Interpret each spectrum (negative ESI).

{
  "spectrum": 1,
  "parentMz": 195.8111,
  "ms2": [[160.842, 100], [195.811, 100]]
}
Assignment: Likely inorganic or metal-containing ion. Confidence 0.80. Observed at 349 s. CE 30.

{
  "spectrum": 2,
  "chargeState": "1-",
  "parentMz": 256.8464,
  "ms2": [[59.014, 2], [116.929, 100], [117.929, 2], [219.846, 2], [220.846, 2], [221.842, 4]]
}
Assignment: Likely inorganic or metal-containing ion. Confidence 0.80. Observed at 346 s. CE 30.

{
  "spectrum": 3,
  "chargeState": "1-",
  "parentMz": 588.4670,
  "ms2": [[255.233, 4, "C16H31O2-"], [333.211, 1, "C17H33O4S-"], [588.466, 100, "C33H66NO5S- precursor"]]
}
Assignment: Ion formula probably C33H66NO5S-. Confidence 0.54. Observed at 361 s. CE 30.
Structure candidates for C33H67NO5S [M-H]-, most likely first: 0.21 2-(hexadecanoylamino)-3-hydroxyheptadecane-1-sulfonic acid, CCCCCCCCCCCCCCCC(=O)NC(CS(=O)(=O)O)C(O)CCCCCCCCCCCCCC; 0.79 other

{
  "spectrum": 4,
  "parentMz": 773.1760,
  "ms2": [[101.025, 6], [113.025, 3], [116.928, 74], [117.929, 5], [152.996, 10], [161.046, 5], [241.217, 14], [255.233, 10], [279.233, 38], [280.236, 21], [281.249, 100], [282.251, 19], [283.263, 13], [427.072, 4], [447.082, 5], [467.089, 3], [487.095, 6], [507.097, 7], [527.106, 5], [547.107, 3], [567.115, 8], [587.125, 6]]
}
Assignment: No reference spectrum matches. Formula: undetermined. Fragments with one fitting formula: 161.046 C6H9O5-, 101.025 C4H5O3-. Observed at 343 s. CE 30.

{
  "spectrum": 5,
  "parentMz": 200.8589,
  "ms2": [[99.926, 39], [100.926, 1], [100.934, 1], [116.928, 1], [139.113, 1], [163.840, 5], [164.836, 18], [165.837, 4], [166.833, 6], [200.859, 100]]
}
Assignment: Likely inorganic or metal-containing ion. Confidence 0.80. Observed at 361 s. CE 30.

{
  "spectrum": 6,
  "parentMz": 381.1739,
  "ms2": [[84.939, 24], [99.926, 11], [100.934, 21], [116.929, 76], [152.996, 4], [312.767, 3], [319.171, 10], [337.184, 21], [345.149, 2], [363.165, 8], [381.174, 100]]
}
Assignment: Likely chromium adduct ion: CrC18H33O5-. Confidence 0.50. Observed at 345 s. CE 30.

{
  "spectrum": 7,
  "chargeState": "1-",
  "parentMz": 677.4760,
  "ms2": [[78.959, 3], [116.928, 3], [152.996, 10, "C3H6O5P-"], [171.007, 4], [199.171, 5, "C12H23O2-"], [213.186, 10, "C13H25O2-"], [227.202, 45, "C14H27O2-"], [227.228, 3], [241.217, 34, "C15H29O2-"], [242.220, 3], [255.233, 100, "C16H31O2-"], [256.237, 4], [347.201, 3], [375.232, 3], [421.237, 3], [439.245, 4, "C20H40O8P-"], [453.258, 2], [467.280, 3], [677.475, 22, "C36H70O9P- precursor"]]
}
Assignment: Likely formula C36H71O9P ([M-H]-, ion C36H70O9P-). Likely class: Glycerophospholipids. Confidence 0.93. Observed at 353 s. CE 30.

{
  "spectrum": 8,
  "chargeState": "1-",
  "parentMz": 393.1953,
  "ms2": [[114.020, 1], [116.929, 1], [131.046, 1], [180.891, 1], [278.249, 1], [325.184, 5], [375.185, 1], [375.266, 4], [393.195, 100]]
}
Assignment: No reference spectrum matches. Formula: undetermined. Neutral losses: H2O to 375.185. Fragments with one fitting formula: 114.020 C4H4NO3-. Observed at 352 s. CE 30.

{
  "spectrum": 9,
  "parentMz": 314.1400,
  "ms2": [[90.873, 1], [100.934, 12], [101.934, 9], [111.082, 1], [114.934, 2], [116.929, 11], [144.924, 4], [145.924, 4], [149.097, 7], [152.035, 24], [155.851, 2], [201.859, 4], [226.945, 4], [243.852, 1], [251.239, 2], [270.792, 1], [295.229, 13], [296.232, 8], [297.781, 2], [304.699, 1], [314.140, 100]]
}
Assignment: Likely formula C18H21NO4 ([M-H]-, ion C18H20NO4-). The spectrum may be mixed. Observed at 356 s. CE 30.

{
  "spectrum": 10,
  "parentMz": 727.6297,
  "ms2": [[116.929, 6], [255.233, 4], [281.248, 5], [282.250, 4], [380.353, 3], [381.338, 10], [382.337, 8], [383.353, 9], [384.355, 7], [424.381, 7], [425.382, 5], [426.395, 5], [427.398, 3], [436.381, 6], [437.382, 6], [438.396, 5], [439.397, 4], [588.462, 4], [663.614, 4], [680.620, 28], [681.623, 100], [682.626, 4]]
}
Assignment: Composition C43H84NO7-; not identified further. The selected precursor is its M+1 isotope peak. Observed at 348 s. CE 30.

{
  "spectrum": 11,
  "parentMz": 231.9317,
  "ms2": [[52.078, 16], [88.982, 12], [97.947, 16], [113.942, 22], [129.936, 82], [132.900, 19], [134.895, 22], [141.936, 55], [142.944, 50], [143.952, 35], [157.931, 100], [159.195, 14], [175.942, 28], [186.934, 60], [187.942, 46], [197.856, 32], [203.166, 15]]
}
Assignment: Likely inorganic or metal-containing ion. Confidence 0.80. Observed at 350 s. CE 30.

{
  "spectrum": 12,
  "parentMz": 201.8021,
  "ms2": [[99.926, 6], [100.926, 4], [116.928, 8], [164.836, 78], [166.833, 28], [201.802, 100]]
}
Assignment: Likely inorganic or metal-containing ion. Confidence 0.80. Observed at 346 s. CE 30.

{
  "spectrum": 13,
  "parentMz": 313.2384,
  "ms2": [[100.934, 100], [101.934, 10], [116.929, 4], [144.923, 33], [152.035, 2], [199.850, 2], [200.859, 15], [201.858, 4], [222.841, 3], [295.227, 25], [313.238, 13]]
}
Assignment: Composition C18H33O4-; not identified further. Much of the strong signal is not assigned to this ion. The spectrum may be mixed. Observed at 355 s. CE 30.

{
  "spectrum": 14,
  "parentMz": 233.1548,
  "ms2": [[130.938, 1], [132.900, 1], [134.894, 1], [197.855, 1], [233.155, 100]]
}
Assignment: Composition C15H21O2-; not identified further. A better scan would help confirm this. Observed at 348 s. CE 30.

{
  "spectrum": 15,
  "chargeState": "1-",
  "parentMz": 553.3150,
  "ms2": [[87.045, 19, "C4H7O2-"], [152.996, 4], [223.038, 2], [255.233, 100, "C16H31O2-"], [553.316, 2, "C26H50O10P- precursor"]]
}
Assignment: Ion formula probably C26H50O10P-. Observed at 349 s. CE 30.

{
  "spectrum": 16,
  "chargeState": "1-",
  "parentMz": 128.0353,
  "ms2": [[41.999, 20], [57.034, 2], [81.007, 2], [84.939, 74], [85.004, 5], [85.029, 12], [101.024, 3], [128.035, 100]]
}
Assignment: Composition C5H6NO3-; not identified further. Observed at 351 s. CE 30.

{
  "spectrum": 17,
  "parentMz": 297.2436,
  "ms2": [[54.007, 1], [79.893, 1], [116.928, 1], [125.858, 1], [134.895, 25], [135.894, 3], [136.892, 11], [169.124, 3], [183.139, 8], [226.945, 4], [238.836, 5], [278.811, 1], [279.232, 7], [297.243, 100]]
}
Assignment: Composition C18H33O3-; not identified further. Observed at 351 s. CE 30.

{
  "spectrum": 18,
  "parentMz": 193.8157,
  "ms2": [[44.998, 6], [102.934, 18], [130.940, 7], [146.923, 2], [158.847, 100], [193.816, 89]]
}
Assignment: Likely inorganic or metal-containing ion. Confidence 0.80. Observed at 345 s. CE 30.

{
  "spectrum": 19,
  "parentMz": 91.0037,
  "ms2": [[44.998, 100, "CHO2- (CH2O2 lost)"], [54.139, 7], [83.185, 8]]
}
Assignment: Composition C2H3O4-; not identified further. A better scan would help confirm this. Confidence 0.94. Observed at 355 s. CE 30.

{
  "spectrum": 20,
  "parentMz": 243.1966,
  "ms2": [[59.014, 100, "C2H3O2- (C12H24O lost)"], [225.150, 2], [243.196, 18, "C14H27O3- precursor"]]
}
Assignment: Tentatively hydroxytetradecanoate, CCCCCCCCCCCC(O)CC(=O)O or a related isomer (C14H28O3, [M-H]-). Likely class: Fatty Acyls. Confidence 0.64. Observed at 348 s. CE 30.
Structure candidates for C14H28O3 [M-H]-, most likely first: 0.64 hydroxytetradecanoate, CCCCCCCCCCCC(O)CC(=O)O; 0.36 other

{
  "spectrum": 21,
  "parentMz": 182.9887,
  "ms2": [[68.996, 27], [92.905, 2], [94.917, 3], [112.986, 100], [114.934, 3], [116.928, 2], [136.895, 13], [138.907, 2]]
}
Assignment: Likely inorganic or metal-containing ion. Confidence 0.80. Observed at 345 s. CE 30.

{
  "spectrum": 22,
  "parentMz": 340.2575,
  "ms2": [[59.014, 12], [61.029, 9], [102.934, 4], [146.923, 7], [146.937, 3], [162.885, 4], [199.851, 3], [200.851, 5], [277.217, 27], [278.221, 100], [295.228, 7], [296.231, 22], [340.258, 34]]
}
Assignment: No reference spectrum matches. Formula: undetermined. Fragments with one fitting formula: 61.029 C2H5O2-, 59.014 C2H3O2-. Observed at 346 s. CE 30.

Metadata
Species: Lacticaseibacillus casei
Mass spectrometer: Thermo Orbitrap Exploris 120
Study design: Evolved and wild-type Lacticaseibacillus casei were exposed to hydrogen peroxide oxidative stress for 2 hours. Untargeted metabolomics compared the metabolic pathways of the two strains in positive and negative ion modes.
Sample metadata: material: bacterial cells; time: 2 hours; medium: MRS; dose: 1.5 mM; method: negative ion mode, reversed phase; genotype: wild type; treatment: hydrogen peroxide oxidative stress
Title: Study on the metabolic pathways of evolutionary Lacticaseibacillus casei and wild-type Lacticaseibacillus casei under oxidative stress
